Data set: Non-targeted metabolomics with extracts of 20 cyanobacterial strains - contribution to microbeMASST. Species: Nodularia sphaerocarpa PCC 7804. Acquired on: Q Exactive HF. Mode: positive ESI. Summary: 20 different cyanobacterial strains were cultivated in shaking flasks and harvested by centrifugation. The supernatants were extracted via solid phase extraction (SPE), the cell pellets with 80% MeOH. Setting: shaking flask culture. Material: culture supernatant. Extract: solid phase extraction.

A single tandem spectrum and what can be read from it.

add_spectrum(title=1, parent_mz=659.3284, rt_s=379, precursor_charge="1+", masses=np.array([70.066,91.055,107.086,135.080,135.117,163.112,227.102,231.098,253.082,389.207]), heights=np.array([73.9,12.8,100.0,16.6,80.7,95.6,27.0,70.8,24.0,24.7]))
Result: Fragments with one fitting formula: 163.112 C11H15O+, 135.117 C10H15+, 135.080 C9H11O+, 107.086 C8H11+, 91.055 C7H7+, 70.066 C4H8N+. Possible markers: 70.066 (proline immonium).
